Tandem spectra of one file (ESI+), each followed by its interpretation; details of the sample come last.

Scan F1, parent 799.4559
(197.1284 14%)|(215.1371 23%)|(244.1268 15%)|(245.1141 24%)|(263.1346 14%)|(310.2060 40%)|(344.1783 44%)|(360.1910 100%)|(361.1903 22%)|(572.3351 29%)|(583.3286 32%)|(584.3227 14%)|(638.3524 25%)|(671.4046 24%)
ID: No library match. No formula scored well. Retention 4.4 min.

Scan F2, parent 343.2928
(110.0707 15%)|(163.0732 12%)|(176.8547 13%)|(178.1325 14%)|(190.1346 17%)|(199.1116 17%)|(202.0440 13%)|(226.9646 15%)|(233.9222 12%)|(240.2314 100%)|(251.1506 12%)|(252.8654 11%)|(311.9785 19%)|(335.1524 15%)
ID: Ion formula probably C19H39N2O3+. Some main peaks are unassigned, so the spectrum may be mixed. Retention 4.8 min.

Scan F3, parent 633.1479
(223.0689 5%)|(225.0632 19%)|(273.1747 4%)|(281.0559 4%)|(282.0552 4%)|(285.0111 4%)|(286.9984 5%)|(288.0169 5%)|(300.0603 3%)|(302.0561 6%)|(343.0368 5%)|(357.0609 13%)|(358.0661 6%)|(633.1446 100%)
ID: Ion formula probably C27H30NaO16+. Another ion of the same compound would help confirm this. Estimated probability 0.79. Retention 8.3 min.
Peak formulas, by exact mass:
  633.1446 = precursor
  285.0111 = C7H9O12+
  281.0559 = C18H10NaO2+

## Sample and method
Instrument: maXis
Study design: Oculina patagonica corals and the pathogens Vibrio mediterranei and Vibrio coralliilyticus were studied alone and together, in petri-dish cultures and in coral experiments at 20 and 28 °C. Corals were uninfected, infected, or exposed to vibrios enclosed in dialysis membranes. The aim was to see how Vibrio competition changes coral metabolomes.
Method: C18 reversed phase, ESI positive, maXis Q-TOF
Run type: medium control
Dataset: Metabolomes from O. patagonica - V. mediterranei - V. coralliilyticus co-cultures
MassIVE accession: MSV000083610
